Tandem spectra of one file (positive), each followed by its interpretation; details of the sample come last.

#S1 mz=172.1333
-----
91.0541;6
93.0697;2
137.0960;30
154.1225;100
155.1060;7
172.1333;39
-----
[M+H]+ of C9H17NO2, probably gabapentin, NCC1(CC(=O)O)CCCCC1. (p = 0.88).
Chance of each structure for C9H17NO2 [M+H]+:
gabapentin, NCC1(CC(=O)O)CCCCC1 (0.88)
something else (0.12)
Peak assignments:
91.0541 C7H7+ (C2H11NO2 lost)
137.0960 C9H13O+ (H2O + NH3 lost)
154.1225 C9H16NO+ (H2O lost)
155.1060 C9H15O2+ (NH3 lost)
172.1333 C9H18NO2+ precursor

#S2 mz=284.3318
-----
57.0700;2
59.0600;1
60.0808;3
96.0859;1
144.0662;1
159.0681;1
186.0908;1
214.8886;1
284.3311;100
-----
[M]+ of C19H42N; a weak lead is cetrimonium, CCCCCCCCCCCCCCCC[N+](C)(C)C or something close to it.

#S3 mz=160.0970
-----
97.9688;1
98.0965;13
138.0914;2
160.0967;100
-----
C7H14NO3+; most likely C7H13NO3 as [M+H]+. No structure assigned. (p = 0.86).
Peak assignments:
98.0965 C6H12N+ (CH2O3 lost)
160.0967 C7H14NO3+ precursor

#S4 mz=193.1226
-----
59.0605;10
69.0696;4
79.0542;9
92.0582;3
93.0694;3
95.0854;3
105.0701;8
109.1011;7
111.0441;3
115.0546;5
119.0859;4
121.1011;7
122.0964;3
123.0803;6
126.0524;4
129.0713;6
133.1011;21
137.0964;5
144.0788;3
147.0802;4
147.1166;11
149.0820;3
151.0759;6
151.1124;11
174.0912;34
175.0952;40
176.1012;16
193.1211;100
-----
Composition C12H17O2+; not identified further.

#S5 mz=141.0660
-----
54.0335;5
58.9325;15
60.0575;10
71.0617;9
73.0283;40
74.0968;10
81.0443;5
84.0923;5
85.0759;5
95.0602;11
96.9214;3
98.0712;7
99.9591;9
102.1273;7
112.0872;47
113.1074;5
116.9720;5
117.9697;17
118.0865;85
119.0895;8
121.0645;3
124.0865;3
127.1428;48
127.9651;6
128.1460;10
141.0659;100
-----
Best ion formula, uncertain: C6H9N2O2+.

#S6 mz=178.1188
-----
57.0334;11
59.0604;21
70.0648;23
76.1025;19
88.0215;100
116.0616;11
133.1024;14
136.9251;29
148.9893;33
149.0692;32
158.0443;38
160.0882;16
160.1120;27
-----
By mass alone: 70.0648 C4H8N+, 59.0604 C2H7N2+, 57.0334 C3H5O+.

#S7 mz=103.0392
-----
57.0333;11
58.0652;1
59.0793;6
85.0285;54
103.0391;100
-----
C4H7O3+; most likely C4H6O3 as [M+H]+. No structure assigned. (p = 0.90).
Chance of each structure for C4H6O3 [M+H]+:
3-hydroxybut-3-enoic Acid, C=C(O)CC(=O)O (0.26)
3-hydroxyoxolan-2-one, O=C1OCCC1O (0.04)
Acetoacetic acid, CC(=O)CC(=O)O (0.04)
something else (0.66)
Peak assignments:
57.0333 C3H5O+ (CH2O2 lost)
85.0285 C4H5O2+ (H2O lost)
103.0391 C4H7O3+ precursor

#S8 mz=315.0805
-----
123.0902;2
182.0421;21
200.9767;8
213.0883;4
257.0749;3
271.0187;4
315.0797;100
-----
Tentatively EDTA, O=C(O)CN(CCN(CC(=O)O)CC(=O)O)CC(=O)O (C10H16N2O8, [M+Na]+). (p = 0.66).
Chance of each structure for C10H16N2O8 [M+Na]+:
EDTA, O=C(O)CN(CCN(CC(=O)O)CC(=O)O)CC(=O)O (0.66)
something else (0.34)
Peak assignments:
182.0421 C6H9NNaO4+
257.0749 C8H14N2NaO6+ (C2H2O2 lost)
315.0797 C10H16N2NaO8+ precursor

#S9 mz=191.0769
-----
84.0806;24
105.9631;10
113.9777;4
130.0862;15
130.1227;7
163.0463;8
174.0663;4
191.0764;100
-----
Precursor loses C2H4 to 163.0463. By mass alone: 130.0862 C6H12NO2+, 84.0806 C5H10N+.

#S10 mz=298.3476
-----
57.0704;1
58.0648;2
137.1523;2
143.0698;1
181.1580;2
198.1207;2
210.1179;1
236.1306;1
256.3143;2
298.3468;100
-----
Best ion formula, uncertain: C20H44N+.

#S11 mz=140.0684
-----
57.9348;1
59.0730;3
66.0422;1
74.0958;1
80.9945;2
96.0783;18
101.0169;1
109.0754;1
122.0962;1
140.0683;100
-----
C5H11NNaO2+; most likely C5H11NO2 as [M+Na]+. No structure assigned. (p = 0.80).
Peak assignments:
80.9945 C2H2NaO2+ (C3H9N lost)
96.0783 C4H11NNa+ (CO2 lost)
140.0683 C5H11NNaO2+ precursor

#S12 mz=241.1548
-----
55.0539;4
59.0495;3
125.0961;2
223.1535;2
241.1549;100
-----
C12H21N2O3+; most likely C12H20N2O3 as [M+H]+. No structure assigned. (p = 0.84).
Chance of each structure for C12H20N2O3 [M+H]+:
Tetrabarbital, CCCC(CC)C1(CC)C(=O)NC(=O)NC1=O (0.34)
something else (0.66)
Peak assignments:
55.0539 C4H7+
59.0495 C3H7O+
125.0961 C8H13O+
241.1549 C12H21N2O3+ precursor

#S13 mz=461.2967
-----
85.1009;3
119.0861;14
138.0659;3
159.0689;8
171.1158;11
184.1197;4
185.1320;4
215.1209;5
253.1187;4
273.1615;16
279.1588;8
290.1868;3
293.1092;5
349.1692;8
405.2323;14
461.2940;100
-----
Precursor loses C4H8 to 405.2323. By mass alone: 138.0659 C6H8N3O+, 119.0861 C9H11+, 85.1009 C6H13+.

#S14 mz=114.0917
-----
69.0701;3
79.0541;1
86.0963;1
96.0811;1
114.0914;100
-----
Tentatively Caprolactam, OC1=NCCCCC1 (C6H11NO, [M+H]+). (p = 0.69).
Chance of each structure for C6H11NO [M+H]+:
Caprolactam, OC1=NCCCCC1 (0.69)
something else (0.31)
Peak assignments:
69.0701 C5H9+ (CH3NO lost)
79.0541 C6H7+ (H2O + NH3 lost)
86.0963 C5H12N+ (CO lost)
96.0811 C6H10N+ (H2O lost)
114.0914 C6H12NO+ precursor

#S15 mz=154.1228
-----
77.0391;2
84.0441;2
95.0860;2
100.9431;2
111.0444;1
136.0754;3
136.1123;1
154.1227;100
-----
Composition C9H16NO+; not identified further.

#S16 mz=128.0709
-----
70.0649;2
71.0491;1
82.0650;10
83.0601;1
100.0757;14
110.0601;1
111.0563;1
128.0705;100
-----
Best ion formula, uncertain: C6H10NO2+. The call may need more than this one scan. (p = 0.84).
Peak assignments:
70.0649 C4H8N+ (C2H2O2 lost)
71.0491 C4H7O+ (C2H3NO lost)
82.0650 C5H8N+ (CH2O2 lost)
100.0757 C5H10NO+ (CO lost)
110.0601 C6H8NO+ (H2O lost)
128.0705 C6H10NO2+ precursor

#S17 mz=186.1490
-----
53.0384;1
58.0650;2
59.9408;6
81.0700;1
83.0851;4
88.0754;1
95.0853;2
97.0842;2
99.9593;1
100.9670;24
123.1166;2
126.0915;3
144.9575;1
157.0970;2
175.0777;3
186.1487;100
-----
Best ion formula, uncertain: C10H20NO2+.

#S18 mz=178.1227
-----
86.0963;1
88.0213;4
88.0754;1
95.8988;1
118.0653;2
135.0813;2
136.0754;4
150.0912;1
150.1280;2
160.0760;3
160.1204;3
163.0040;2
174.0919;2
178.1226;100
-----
C11H16NO+; most likely C11H15NO as [M+H]+. No structure assigned.

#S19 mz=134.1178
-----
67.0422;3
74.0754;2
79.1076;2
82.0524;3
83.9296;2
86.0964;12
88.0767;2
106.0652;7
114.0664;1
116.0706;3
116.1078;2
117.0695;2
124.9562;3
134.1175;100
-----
C6H16NO2+; most likely C6H15NO2 as [M+H]+. No structure assigned.
